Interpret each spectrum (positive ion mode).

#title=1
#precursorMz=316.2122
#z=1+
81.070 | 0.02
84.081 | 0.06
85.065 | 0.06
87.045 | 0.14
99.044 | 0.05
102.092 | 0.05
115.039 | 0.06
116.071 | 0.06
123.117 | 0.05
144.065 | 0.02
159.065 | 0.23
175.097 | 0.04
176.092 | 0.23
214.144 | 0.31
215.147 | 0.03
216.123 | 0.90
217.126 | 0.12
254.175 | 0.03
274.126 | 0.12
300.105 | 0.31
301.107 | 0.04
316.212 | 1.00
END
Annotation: Tentative composition C16H30NO5+. Retention 86 s.
Candidates for C16H29NO5 [M+H]+, with the chance of each: COC(=O)CCC(=O)OCCN1C(C)(C)CC(O)CC1(C)C (0.18); C=C(CC(=O)OC)OOCCN1C(C)(C)CC(O)CC1(C)C (0.07); CC1(C)CC(O)CC(C)(C)N1CCOC(=O)CCCC(=O)O (in silico) (0.04); something else (0.71)
Annotated peaks: m/z 84.081 C5H10N+; m/z 85.065 C5H9O+; m/z 87.045 C4H7O2+; m/z 99.044 C5H7O2+; m/z 102.092 C5H12NO+; m/z 115.039 C5H7O3+; m/z 116.071 C5H10NO2+; m/z 123.117 C9H15+; m/z 159.065 C7H11O4+; m/z 175.097 C8H15O4+; m/z 176.092 C7H14NO4+; m/z 214.144 C11H20NO3+; m/z 216.123 C10H18NO4+; m/z 316.212 C16H30NO5+ precursor

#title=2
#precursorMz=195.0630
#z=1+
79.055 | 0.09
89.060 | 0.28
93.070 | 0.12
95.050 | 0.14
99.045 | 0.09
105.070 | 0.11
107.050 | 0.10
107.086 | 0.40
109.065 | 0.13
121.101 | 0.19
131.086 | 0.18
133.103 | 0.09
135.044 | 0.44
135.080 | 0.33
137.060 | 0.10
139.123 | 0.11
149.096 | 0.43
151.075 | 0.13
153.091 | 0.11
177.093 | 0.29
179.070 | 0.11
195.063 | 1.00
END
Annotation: Tentative composition C8H12NaO4+. A better scan would help confirm this. Retention 86 s.

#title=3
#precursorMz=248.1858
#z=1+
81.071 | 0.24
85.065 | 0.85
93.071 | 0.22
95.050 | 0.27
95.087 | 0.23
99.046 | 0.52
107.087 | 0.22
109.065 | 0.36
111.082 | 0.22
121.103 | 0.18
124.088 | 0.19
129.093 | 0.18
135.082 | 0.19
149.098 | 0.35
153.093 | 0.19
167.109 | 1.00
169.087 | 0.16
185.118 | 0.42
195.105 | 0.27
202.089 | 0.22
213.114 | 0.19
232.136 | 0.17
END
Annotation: Ion formula C12H26NO4+; adduct and structure open. A better scan would help confirm this. Much of the strong signal is not assigned to this ion. Retention 87 s.

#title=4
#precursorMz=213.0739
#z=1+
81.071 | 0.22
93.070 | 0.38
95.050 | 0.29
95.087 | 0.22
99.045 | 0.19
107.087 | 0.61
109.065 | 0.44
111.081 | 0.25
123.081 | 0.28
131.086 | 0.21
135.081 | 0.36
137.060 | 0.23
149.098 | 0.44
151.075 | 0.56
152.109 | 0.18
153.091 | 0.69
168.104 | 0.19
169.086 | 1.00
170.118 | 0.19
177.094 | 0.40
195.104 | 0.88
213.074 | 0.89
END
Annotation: Tentative composition C8H14NaO5+. Another ion of the same compound would help confirm this. Retention 89 s.

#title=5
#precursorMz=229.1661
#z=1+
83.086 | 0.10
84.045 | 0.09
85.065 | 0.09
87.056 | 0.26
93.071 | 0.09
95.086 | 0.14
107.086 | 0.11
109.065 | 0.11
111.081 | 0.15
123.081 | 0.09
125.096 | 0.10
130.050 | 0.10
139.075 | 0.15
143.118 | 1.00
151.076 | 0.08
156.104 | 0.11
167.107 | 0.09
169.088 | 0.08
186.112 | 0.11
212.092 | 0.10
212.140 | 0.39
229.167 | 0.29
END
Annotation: Ion C10H21N4O2+, likely [M+H]+ of C10H20N4O2; structure open. A better scan would help confirm this. Retention 89 s.
Candidates for C10H20N4O2 [M+H]+, with the chance of each: NCCCCCCNC(=O)N1CCNC1=O (in silico) (0.15); O=C1NCCCCCCNC(=O)NCCN1 (in silico) (0.04); something else (0.81)
Annotated peaks: m/z 83.086 C6H11+; m/z 84.045 C4H6NO+; m/z 85.065 C5H9O+; m/z 87.056 C3H7N2O+; m/z 95.086 C7H11+; m/z 107.086 C8H11+; m/z 109.065 C7H9O+; m/z 111.081 C7H11O+; m/z 125.096 C8H13O+; m/z 139.075 C8H11O2+ (C2H10N4 lost); m/z 143.118 C7H15N2O+ (C3H6N2O lost); m/z 212.140 C10H18N3O2+ (NH3 lost); m/z 229.167 C10H21N4O2+ precursor

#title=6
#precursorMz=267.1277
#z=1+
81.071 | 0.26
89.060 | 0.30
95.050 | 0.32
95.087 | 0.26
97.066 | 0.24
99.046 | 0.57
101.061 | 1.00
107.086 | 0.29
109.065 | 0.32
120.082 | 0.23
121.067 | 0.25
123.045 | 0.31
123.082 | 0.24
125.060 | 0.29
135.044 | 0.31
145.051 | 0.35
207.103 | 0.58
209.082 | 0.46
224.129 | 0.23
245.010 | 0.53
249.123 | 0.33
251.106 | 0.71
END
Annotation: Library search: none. Formula: undetermined. Low-mass fragments fit 109.065 C7H9O+, 107.086 C8H11+, 95.050 C6H7O+, 89.060 C4H9O2+. Possible markers: 89.060 (polyethylene glycol unit). Retention 90 s.

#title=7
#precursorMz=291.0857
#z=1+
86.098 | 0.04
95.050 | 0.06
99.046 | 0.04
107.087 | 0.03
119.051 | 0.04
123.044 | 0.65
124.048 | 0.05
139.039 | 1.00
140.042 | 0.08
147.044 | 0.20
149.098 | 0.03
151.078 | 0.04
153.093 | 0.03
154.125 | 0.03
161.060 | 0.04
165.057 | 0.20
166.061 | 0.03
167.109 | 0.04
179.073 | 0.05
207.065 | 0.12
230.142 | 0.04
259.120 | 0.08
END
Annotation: Tentatively epicatechin, Oc1cc(O)c2c(c1)OC(c1ccc(O)c(O)c1)C(O)C2 or a related isomer (C15H14O6, [M+H]+). A better scan would help confirm this. Retention 90 s.
Candidates for C15H14O6 [M+H]+, with the chance of each: epicatechin, Oc1cc(O)c2c(c1)OC(c1ccc(O)c(O)c1)C(O)C2 (0.23); something else (0.77)
Annotated peaks: m/z 95.050 C6H7O+; m/z 123.044 C7H7O2+; m/z 139.039 C7H7O3+; m/z 147.044 C9H7O2+; m/z 161.060 C10H9O2+; m/z 207.065 C11H11O4+ (C4H4O2 lost)

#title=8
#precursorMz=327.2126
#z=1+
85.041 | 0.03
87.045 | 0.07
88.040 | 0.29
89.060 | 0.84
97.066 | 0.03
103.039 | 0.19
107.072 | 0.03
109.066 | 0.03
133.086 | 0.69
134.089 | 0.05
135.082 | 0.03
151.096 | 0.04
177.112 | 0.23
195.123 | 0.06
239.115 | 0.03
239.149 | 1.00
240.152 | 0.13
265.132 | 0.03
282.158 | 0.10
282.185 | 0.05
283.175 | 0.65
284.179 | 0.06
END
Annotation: Ion C13H31N2O7+, likely [M+NH4]+ of C13H27NO7; structure open. Retention 91 s.
Annotated peaks: m/z 87.045 C4H7O2+; m/z 88.040 C3H6NO2+; m/z 89.060 C4H9O2+; m/z 103.039 C4H7O3+; m/z 177.112 C8H17O4+; m/z 195.123 C8H19O5+; m/z 239.149 C10H23O6+ (C3H8N2O lost); m/z 283.175 C12H27O7+ (CH4N2 lost)

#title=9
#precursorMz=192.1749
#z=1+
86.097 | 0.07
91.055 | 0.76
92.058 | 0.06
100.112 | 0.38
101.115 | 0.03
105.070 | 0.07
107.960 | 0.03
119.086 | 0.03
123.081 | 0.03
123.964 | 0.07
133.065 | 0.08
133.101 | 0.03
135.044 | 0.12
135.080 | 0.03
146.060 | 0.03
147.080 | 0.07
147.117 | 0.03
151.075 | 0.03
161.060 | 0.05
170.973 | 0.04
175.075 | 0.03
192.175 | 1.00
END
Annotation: Tentatively Benzyl-triethylammonium, CC[N+](CC)(CC)Cc1ccccc1 (C13H22N, [M]+). This spectrum alone may not be enough to confirm it. Retention 91 s.
Candidates for C13H22N [M]+, with the chance of each: Benzyl-triethylammonium, CC[N+](CC)(CC)Cc1ccccc1 (0.50); something else (0.50)
Annotated peaks: m/z 86.097 C5H12N+; m/z 91.055 C7H7+; m/z 100.112 C6H14N+ (C7H8 lost); m/z 105.070 C8H9+ (C5H13N lost); m/z 119.086 C9H11+ (C4H11N lost); m/z 192.175 C13H22N+ precursor

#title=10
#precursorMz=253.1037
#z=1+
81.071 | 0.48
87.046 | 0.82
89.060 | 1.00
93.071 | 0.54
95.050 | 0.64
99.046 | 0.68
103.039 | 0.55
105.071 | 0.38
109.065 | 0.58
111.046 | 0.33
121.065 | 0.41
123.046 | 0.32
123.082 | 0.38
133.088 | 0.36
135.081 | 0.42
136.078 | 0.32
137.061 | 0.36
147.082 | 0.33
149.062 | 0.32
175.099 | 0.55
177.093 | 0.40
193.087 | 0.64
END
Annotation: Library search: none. Formula: undetermined. Low-mass fragments fit 109.065 C7H9O+, 103.039 C4H7O3+, 95.050 C6H7O+, 89.060 C4H9O2+, 81.071 C6H9+. Possible markers: 89.060 (polyethylene glycol unit). Retention 91 s.

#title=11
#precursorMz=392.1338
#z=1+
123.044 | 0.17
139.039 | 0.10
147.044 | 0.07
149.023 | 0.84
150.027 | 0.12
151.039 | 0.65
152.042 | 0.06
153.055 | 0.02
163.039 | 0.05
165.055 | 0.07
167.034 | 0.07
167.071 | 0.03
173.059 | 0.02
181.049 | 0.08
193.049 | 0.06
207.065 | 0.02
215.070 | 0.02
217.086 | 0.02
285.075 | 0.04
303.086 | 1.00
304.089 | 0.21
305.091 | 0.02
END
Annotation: Ion C19H22NO8+, likely [M+NH4]+ of C19H18O8; structure open. Retention 93 s.
Annotated peaks: m/z 123.044 C7H7O2+; m/z 139.039 C7H7O3+; m/z 147.044 C9H7O2+; m/z 149.023 C8H5O3+; m/z 151.039 C8H7O3+; m/z 163.039 C9H7O3+; m/z 165.055 C9H9O3+; m/z 167.034 C8H7O4+; m/z 181.049 C9H9O4+; m/z 193.049 C10H9O4+; m/z 285.075 C16H13O5+; m/z 303.086 C16H15O6+ (C3H7NO2 lost)

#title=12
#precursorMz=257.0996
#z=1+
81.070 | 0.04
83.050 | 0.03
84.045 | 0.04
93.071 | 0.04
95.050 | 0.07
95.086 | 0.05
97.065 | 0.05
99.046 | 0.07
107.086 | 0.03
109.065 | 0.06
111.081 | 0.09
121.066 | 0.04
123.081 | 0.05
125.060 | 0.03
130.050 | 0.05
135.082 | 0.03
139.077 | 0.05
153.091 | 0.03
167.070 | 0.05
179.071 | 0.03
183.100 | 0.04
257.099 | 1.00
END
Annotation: Tentative composition C10H18NaO6+. Another ion of the same compound would help confirm this. Retention 93 s.

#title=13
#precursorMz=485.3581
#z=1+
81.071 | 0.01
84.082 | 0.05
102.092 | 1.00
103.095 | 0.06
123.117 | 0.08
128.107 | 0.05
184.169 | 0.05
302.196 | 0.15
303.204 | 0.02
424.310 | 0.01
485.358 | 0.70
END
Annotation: Likely CC1(C)CC(OC(=O)CCC(=O)OC2CC(C)(C)N(CCO)C(C)(C)C2)CC(C)(C)N1CCO (C26H48N2O6, [M+H]+). Class: Piperidines. Retention 93 s.
Candidates for C26H48N2O6 [M+H]+, with the chance of each: CC1(C)CC(OC(=O)CCC(=O)OC2CC(C)(C)N(CCO)C(C)(C)C2)CC(C)(C)N1CCO (0.72); CCON1C(C)(C)CC(OC(=O)CCC(=O)OC2CC(C)(C)N(OCC)C(C)(C)C2)CC1(C)C (0.04); something else (0.24)
Annotated peaks: m/z 102.092 C5H12NO+; m/z 123.117 C9H15+; m/z 128.107 C7H14NO+; m/z 184.169 C11H22NO+; m/z 302.196 C15H28NO5+; m/z 485.358 C26H49N2O6+ precursor

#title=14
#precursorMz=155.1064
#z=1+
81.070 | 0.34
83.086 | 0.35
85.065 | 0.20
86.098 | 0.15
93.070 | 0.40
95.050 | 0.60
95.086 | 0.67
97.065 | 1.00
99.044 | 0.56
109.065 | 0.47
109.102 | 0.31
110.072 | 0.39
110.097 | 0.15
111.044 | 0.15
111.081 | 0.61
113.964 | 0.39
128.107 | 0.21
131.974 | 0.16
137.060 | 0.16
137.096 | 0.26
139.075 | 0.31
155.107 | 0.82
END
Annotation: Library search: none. Formula: undetermined. Mass differences fit CH2O2 to 109.102, C2H6O to 109.065, C4H8 to 99.044, C2H4O2 to 95.086. Low-mass fragments fit 111.081 C7H11O+, 111.044 C6H7O2+, 110.097 C7H12N+, 109.102 C8H13+, 109.065 C7H9O+, 99.044 C5H7O2+, 97.065 C6H9O+, 95.086 C7H11+, 95.050 C6H7O+, 93.070 C7H9+, 85.065 C5H9O+, 83.086 C6H11+, 81.070 C6H9+. Retention 94 s.

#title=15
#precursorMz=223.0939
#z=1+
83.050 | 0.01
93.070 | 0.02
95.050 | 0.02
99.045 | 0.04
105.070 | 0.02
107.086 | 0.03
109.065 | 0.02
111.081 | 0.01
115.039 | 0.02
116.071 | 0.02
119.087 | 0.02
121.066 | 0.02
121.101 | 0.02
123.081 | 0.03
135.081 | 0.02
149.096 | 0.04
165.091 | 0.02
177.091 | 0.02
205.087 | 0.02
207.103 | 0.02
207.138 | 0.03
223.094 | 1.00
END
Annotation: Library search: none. Formula: undetermined. Low-mass fragments fit 121.101 C9H13+, 116.071 C5H10NO2+, 115.039 C5H7O3+, 111.081 C7H11O+, 109.065 C7H9O+, 107.086 C8H11+, 99.045 C5H7O2+, 95.050 C6H7O+, 93.070 C7H9+. Retention 95 s.

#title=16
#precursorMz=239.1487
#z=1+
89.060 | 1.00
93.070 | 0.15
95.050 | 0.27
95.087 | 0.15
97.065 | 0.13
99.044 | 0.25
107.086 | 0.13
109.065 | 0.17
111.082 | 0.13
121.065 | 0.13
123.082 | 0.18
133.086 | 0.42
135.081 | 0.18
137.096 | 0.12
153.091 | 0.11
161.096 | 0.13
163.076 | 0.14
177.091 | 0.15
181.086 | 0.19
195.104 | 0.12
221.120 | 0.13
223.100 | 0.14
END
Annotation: Tentative composition C10H23O6+. Retention 97 s.
Candidates for C10H22O6 [M+H]+, with the chance of each: pentaethylene glycol, OCCOCCOCCOCCOCCO (0.42); 1,2,5,6-tetramethoxyhexane-3,4-diol, COCC(OC)C(O)C(O)C(COC)OC (0.04); something else (0.54)
Annotated peaks: m/z 89.060 C4H9O2+; m/z 93.070 C7H9+; m/z 95.050 C6H7O+; m/z 97.065 C6H9O+; m/z 99.044 C5H7O2+; m/z 107.086 C8H11+; m/z 109.065 C7H9O+; m/z 121.065 C8H9O+; m/z 135.081 C9H11O+; m/z 137.096 C9H13O+; m/z 153.091 C9H13O2+ (CH10O4 lost)

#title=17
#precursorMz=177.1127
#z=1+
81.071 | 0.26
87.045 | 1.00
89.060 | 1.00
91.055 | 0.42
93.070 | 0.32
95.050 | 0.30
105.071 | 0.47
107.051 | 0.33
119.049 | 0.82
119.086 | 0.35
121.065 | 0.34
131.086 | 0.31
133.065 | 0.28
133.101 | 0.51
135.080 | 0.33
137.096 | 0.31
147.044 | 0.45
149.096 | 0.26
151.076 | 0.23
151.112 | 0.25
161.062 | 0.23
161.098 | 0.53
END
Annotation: Ion formula C8H17O4+; adduct and structure open. A better scan would help confirm this. Much of the strong signal is not assigned to this ion. Retention 97 s.

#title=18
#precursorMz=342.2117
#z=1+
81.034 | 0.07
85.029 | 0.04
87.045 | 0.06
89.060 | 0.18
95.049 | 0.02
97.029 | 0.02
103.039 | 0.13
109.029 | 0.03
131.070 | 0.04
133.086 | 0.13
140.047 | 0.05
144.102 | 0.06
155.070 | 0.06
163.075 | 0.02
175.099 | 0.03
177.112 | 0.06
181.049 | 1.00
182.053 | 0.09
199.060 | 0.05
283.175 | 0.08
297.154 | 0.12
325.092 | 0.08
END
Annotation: Tentative composition C14H32NO8+. Retention 98 s.
Annotated peaks: m/z 81.034 C5H5O+; m/z 87.045 C4H7O2+; m/z 89.060 C4H9O2+; m/z 103.039 C4H7O3+; m/z 155.070 C8H11O3+; m/z 177.112 C8H17O4+; m/z 181.049 C9H9O4+; m/z 283.175 C12H27O7+ (C2H5NO lost); m/z 297.154 C12H25O8+ (C2H7N lost)

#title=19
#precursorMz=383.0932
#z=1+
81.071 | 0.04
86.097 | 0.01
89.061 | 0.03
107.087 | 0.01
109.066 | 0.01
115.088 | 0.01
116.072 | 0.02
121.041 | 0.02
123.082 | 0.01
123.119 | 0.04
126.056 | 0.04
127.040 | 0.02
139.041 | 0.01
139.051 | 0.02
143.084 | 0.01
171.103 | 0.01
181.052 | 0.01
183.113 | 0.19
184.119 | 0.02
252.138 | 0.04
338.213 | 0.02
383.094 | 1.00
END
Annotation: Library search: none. Formula: undetermined. Retention 98 s.

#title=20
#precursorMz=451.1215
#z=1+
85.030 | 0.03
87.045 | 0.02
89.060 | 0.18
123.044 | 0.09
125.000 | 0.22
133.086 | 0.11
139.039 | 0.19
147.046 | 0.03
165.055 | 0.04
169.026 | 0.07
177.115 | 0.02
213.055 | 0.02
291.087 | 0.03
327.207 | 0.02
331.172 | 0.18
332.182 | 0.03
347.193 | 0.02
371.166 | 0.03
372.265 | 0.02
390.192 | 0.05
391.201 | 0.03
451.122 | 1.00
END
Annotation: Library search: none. Formula: undetermined. Mass differences fit SO3 to 371.166. Low-mass fragments fit 89.060 C4H9O2+. Possible markers: 89.060 (polyethylene glycol unit). Retention 99 s.

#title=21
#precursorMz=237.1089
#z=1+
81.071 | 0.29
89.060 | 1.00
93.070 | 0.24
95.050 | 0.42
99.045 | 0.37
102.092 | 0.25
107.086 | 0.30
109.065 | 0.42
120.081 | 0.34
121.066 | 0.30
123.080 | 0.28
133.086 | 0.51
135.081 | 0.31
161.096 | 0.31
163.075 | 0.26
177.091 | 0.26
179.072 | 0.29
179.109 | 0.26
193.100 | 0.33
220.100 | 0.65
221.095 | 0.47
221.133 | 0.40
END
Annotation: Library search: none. Formula: undetermined. Low-mass fragments fit 109.065 C7H9O+, 107.086 C8H11+, 102.092 C5H12NO+, 99.045 C5H7O2+, 95.050 C6H7O+, 93.070 C7H9+, 89.060 C4H9O2+. Possible markers: 89.060 (polyethylene glycol unit). Retention 100 s.

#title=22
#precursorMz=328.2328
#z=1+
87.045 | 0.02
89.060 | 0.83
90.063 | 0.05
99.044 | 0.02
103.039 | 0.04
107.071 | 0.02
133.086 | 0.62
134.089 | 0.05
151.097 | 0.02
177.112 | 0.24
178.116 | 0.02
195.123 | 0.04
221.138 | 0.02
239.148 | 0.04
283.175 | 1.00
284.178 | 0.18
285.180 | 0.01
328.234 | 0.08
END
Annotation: Tentatively CCOCCOCCOCCOCCOCCOCCO (C14H30O7, [M+NH4]+). Class: Organooxygen compounds. Retention 100 s.
Candidates for C14H30O7 [M+NH4]+, with the chance of each: CCOCCOCCOCCOCCOCCOCCO (0.62); something else (0.38)
Annotated peaks: m/z 89.060 C4H9O2+; m/z 177.112 C8H17O4+; m/z 195.123 C8H19O5+; m/z 239.148 C10H23O6+ (C4H11NO lost); m/z 283.175 C12H27O7+ (C2H7N lost); m/z 328.234 C14H34NO7+ precursor

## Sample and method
Organism: Homo sapiens
Mass spectrometer: Q Exactive
Preparation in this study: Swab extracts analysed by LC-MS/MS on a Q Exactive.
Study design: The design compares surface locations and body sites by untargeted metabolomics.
Material: skin swab
Data set: MS Human habitat Group 3
MassIVE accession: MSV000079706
